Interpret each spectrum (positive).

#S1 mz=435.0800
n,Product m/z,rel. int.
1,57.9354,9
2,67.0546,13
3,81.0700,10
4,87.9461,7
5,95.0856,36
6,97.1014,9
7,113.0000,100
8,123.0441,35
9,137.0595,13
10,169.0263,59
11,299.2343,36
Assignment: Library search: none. No confident formula. Fragments with one fitting formula: 123.0441 C7H7O2+, 97.1014 C7H13+, 95.0856 C7H11+, 81.0700 C6H9+, 67.0546 C5H7+. RT = 7.5 min

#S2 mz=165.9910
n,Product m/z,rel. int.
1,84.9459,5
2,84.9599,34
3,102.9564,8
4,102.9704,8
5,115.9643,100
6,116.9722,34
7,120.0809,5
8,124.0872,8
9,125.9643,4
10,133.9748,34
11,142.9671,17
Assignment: Reads as inorganic or metal-containing ion. Estimated probability 0.80. RT = 7.5 min

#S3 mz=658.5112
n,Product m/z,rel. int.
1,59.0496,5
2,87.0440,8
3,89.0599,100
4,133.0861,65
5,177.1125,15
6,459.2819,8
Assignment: Ion C33H72NO11+, likely [M+NH4]+ of C33H68O11; structure open. Estimated probability 0.78. RT = 7.3 min.
Annotated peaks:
  59.0496: C3H7O+
  87.0440: C4H7O2+
  89.0599: C4H9O2+
  133.0861: C6H13O3+
  177.1125: C8H17O4+
  459.2819: C20H43O11+
Ranked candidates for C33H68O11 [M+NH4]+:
  C13-Alcohol-10-ethoxylate, CCCCCCCCCCCCCOCCOCCOCCOCCOCCOCCOCCOCCOCCOCCO, p=23%
  CCCCCCCCCCCC(C)OCCOCCOCCOCCOCCOCCOCCOCCOCCOCCO, p=20%
  CC(C)CCCCCCCCCCOCCOCCOCCOCCOCCOCCOCCOCCOCCOCCO, p=5%
  not listed, p=52%

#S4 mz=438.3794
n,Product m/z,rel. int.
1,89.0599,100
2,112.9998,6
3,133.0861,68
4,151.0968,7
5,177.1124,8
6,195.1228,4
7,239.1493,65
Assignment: Ion C23H52NO6+, likely [M+NH4]+ of C23H48O6; structure open. Estimated probability 0.89. RT = 7.4 min.
Annotated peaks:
  151.0968: C6H15O4+
  195.1228: C8H19O5+
  239.1493: C10H23O6+
Ranked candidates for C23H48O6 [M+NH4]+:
  2-[2-[2-[2-(2-tridecoxyethoxy)ethoxy]ethoxy]ethoxy]ethanol, CCCCCCCCCCCCCOCCOCCOCCOCCOCCO, p=20%
  CCCCCCCCCCCC(C)OCCOCCOCCOCCOCCO (in silico), p=11%
  not listed, p=69%

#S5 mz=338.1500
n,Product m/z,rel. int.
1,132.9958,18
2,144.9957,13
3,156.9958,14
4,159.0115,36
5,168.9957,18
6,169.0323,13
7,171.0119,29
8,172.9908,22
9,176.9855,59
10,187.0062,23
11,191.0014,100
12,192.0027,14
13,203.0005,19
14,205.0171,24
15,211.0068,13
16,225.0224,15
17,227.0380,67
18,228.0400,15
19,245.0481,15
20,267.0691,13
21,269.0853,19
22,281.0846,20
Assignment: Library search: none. No confident formula. RT = 7.5 min

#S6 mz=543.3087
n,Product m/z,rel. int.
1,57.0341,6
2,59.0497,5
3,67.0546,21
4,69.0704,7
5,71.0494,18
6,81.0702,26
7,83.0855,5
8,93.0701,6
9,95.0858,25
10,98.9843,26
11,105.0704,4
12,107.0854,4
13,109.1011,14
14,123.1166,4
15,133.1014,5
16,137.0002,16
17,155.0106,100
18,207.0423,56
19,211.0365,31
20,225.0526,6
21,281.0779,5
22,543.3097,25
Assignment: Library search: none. Candidate ion formulas, none certain: C28H48O8P+ (100% of fragment height). Fragments with one fitting formula: 109.1011 C8H13+, 95.0858 C7H11+, 93.0701 C7H9+, 81.0702 C6H9+, 71.0494 C4H7O+, 69.0704 C5H9+, 67.0546 C5H7+, 57.0341 C3H5O+. RT = 7.3 min

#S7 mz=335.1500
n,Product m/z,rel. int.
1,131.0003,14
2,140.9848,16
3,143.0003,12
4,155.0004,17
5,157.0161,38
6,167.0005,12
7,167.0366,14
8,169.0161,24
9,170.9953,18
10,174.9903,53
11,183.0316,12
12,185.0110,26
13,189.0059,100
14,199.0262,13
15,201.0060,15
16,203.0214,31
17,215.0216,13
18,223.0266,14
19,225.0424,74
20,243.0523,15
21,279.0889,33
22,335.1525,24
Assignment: Reads as nickel adduct ion (NiC16H27N3O+). Estimated probability 0.84. RT = 7.5 min

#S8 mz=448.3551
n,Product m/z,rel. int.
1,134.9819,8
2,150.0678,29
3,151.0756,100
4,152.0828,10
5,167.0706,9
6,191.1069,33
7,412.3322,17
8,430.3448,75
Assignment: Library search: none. Candidate ion formulas, none certain: C26H46N3O3+ (85% of fragment height). The first would be C26H45N3O3 as [M+H]+. If C26H46N3O3+: peaks explained: 430.3448 C26H44N3O2+, 412.3322 C26H42N3O+, 191.1069 C12H15O2+, 167.0706 C9H11O3+, 152.0828 C7H10N3O+, 151.0756 C9H11O2+. Losses from the precursor: H2O to 430.3448. RT = 7.5 min

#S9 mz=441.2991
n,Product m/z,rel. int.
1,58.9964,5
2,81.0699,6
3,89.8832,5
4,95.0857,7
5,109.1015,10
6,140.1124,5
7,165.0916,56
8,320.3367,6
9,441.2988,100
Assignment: Best ion formula, uncertain: C28H41O4+. This scan alone may not settle the call. Estimated probability 0.70. RT = 7.3 min.
Annotated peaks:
  81.0699: C6H9+
  95.0857: C7H11+
  109.1015: C8H13+
  165.0916: C10H13O2+
  441.2988: C28H41O4+ precursor
Ranked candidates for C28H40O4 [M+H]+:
  13'-carboxy-gamma-tocotrienol, CC(=CCCC(C)=CCCC1(C)CCc2cc(O)c(C)c(C)c2O1)CCC=C(C)C(=O)O, p=26%
  CC(=CCCC(C)=CCCC1(C)CCc2c(C)c(O)cc(C)c2O1)CCC=C(C)C(=O)O, p=3%
  not listed, p=71%

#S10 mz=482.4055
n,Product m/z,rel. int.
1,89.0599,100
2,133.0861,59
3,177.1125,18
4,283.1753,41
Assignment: Ion C25H56NO7+, likely [M+NH4]+ of C25H52O7; structure open. Estimated probability 0.89. RT = 7.4 min.
Annotated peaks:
  283.1753: C12H27O7+
Ranked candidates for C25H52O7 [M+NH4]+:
  CCCCCCCCCCCCCOCCOCCOCCOCCOCCOCCO, p=27%
  CCCCCCCCCCCC(C)OCCOCCOCCOCCOCCOCCO (in silico), p=8%
  not listed, p=65%

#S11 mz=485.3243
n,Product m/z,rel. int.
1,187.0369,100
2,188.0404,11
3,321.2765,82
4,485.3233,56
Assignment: Best ion formula, uncertain: C28H46NaO5+. Estimated probability 0.63. RT = 7.5 min.
Annotated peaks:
  187.0369: C9H8NaO3+
  321.2765: C19H38NaO2+
  485.3233: C28H46NaO5+ precursor

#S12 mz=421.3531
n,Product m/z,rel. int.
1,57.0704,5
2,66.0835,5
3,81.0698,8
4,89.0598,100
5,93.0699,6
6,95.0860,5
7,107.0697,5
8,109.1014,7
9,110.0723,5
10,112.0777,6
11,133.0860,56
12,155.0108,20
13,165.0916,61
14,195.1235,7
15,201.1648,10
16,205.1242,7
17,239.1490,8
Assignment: Best ion formula, uncertain: C23H49O6+. Likely class: Organooxygen compounds. Estimated probability 0.64. RT = 7.4 min.
Annotated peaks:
  57.0704: C4H9+
  81.0698: C6H9+
  93.0699: C7H9+
  95.0860: C7H11+
  107.0697: C4H11O3+
  109.1014: C8H13+
  165.0916: C10H13O2+
  195.1235: C8H19O5+
  201.1648: C15H21+
  239.1490: C10H23O6+
Ranked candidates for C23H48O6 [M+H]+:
  2-[2-[2-[2-(2-tridecoxyethoxy)ethoxy]ethoxy]ethoxy]ethanol, CCCCCCCCCCCCCOCCOCCOCCOCCOCCO, p=46%
  not listed, p=54%

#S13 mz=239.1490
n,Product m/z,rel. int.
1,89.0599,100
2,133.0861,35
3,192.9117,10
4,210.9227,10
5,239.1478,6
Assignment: [M+H]+ of C10H22O6, probably pentaethylene glycol, OCCOCCOCCOCCOCCO. Estimated probability 0.87. RT = 7.4 min.
Annotated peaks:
  89.0599: C4H9O2+
  133.0861: C6H13O3+
  239.1478: C10H23O6+ precursor
Ranked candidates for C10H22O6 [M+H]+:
  pentaethylene glycol, OCCOCCOCCOCCOCCO, p=87%
  not listed, p=13%

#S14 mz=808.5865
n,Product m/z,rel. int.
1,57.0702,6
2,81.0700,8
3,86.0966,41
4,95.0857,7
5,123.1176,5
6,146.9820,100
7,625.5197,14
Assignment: Ion C44H84NNaO8P+, likely [M+Na]+ of C44H84NO8P; structure open. Likely class: Glycerophospholipids. Estimated probability 0.83. RT = 7.5 min.
Annotated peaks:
  57.0702: C4H9+
  81.0700: C6H9+
  86.0966: C5H12N+
  95.0857: C7H11+
  123.1176: C9H15+
  146.9820: C2H5NaO4P+

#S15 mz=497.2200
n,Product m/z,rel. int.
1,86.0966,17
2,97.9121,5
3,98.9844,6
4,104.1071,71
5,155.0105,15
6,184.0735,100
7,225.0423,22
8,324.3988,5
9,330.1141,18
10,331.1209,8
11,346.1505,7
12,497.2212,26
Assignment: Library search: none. No confident formula. Fragments with one fitting formula: 104.1071 C5H14NO+, 86.0966 C5H12N+. RT = 7.6 min

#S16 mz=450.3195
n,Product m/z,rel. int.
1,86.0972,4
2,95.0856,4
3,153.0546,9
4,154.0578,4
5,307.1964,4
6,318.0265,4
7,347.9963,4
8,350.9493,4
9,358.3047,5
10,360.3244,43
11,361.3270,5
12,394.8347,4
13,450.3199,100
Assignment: Best ion formula, uncertain: C24H45NNaO5+. This scan alone may not settle the call. Estimated probability 0.72. RT = 7.5 min.
Annotated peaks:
  86.0972: C5H12N+
  95.0856: C7H11+
  153.0546: C8H9O3+
  360.3244: C22H43NNaO+
  450.3199: C24H45NNaO5+ precursor

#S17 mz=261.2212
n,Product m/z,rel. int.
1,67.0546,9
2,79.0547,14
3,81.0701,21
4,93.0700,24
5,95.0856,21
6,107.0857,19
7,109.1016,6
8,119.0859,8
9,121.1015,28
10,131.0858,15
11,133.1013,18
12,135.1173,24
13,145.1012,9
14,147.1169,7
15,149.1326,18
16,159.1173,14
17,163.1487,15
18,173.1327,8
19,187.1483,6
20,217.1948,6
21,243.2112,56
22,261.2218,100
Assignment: A weak lead: FA 18:3, C18H30O2, [M+H-H2O]+. Estimated probability 0.53. RT = 7.5 min.
Annotated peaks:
  67.0546: C5H7+
  79.0547: C6H7+
  81.0701: C6H9+
  93.0700: C7H9+
  95.0856: C7H11+
  107.0857: C8H11+
  109.1016: C8H13+
  119.0859: C9H11+
  121.1015: C9H13+
  131.0858: C10H11+
  133.1013: C10H13+
  135.1173: C10H15+
  145.1012: C11H13+
  147.1169: C11H15+
  149.1326: C11H17+
  159.1173: C12H15+
  163.1487: C12H19+
  173.1327: C13H17+
  187.1483: C14H19+
  217.1948: C16H25+
  243.2112: C18H27+
  261.2218: C18H29O+ precursor

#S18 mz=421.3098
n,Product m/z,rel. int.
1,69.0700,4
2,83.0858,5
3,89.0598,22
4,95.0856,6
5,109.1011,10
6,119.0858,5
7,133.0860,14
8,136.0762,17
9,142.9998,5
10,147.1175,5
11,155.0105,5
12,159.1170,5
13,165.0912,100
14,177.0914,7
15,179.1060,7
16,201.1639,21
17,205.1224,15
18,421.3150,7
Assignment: Best ion formula, uncertain: C29H41O2+. This scan alone may not settle the call. Estimated probability 0.74. RT = 7.4 min.
Annotated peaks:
  69.0700: C5H9+
  83.0858: C6H11+
  95.0856: C7H11+
  109.1011: C8H13+
  119.0858: C9H11+
  147.1175: C11H15+
  159.1170: C12H15+
  165.0912: C10H13O2+
  177.0914: C11H13O2+
  179.1060: C11H15O2+
  201.1639: C15H21+
  205.1224: C13H17O2+
  421.3150: C29H41O2+ precursor
Ranked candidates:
  CC(C)=CCCC(C)=CC=CC(C)=CC=CC1(C)CCc2c(C)c(O)c(C)c(C)c2O1 as [M+H]+, p=12%
  COc1cc(C)c(OC)c(CC=C(C)CC(O)C=C(C)CCC=C(C)C(O)CC=C(C)C)c1 as [M+H-2H2O]+ (in silico), p=3%
  not listed, p=85%

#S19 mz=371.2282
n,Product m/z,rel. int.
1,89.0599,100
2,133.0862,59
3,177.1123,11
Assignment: Tentatively Octaethylene glycol, OCCOCCOCCOCCOCCOCCOCCOCCO (C16H34O9, [M+H]+). Estimated probability 0.54. RT = 7.3 min.
Annotated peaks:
  89.0599: C4H9O2+
  133.0862: C6H13O3+
  177.1123: C8H17O4+
Ranked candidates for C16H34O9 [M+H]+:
  Octaethylene glycol, OCCOCCOCCOCCOCCOCCOCCOCCO, p=54%
  not listed, p=46%

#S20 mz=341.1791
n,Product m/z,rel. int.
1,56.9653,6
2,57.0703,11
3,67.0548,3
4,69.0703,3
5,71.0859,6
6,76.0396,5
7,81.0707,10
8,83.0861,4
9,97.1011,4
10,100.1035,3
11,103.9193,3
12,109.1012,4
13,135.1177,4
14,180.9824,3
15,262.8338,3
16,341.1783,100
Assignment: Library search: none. No confident formula. Fragments with one fitting formula: 135.1177 C10H15+, 109.1012 C8H13+, 97.1011 C7H13+, 83.0861 C6H11+, 76.0396 C2H6NO2+, 71.0859 C5H11+, 69.0703 C5H9+, 67.0548 C5H7+, 57.0703 C4H9+. RT = 7.5 min

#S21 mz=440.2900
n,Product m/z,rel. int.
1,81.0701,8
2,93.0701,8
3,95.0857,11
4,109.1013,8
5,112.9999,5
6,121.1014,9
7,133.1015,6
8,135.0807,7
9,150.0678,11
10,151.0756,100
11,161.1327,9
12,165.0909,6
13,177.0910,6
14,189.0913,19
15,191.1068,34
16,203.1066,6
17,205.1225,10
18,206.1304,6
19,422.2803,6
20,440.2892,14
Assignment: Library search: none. Candidate ion formulas, none certain: C26H38N3O3+ (96% of fragment height). The first would be C26H37N3O3 as [M+H]+. If C26H38N3O3+: main product ions: 422.2803 C26H36N3O2+, 205.1225 C13H17O2+, 203.1066 C13H15O2+, 191.1068 C12H15O2+, 189.0913 C12H13O2+, 177.0910 C11H13O2+, 165.0909 C10H13O2+, 161.1327 C12H17+, 151.0756 C9H11O2+, 135.0807 C9H11O+, 133.1015 C10H13+, 121.1014 C9H13+, 109.1013 C8H13+, 95.0857 C7H11+, 93.0701 C7H9+, 81.0701 C6H9+. RT = 7.6 min

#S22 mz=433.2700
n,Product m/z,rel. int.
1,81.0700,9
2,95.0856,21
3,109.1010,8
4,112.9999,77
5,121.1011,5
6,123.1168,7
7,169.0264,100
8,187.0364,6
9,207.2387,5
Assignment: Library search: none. Candidate ion formulas, none certain: C22H42O6P+ (94% of fragment height). Fragments with one fitting formula: 123.1168 C9H15+, 109.1010 C8H13+, 95.0856 C7H11+, 81.0700 C6H9+. RT = 7.4 min

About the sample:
Organism or sample type: Mus musculus
Acquired on: Q Exactive
Run details: material: caecum; method: reverse phase C18, positive ESI, Q Exactive; extract: methanol-water (1:1)
Title: ABX 3D Mouse Plates 1-16
Keywords: 3DMouse
MassIVE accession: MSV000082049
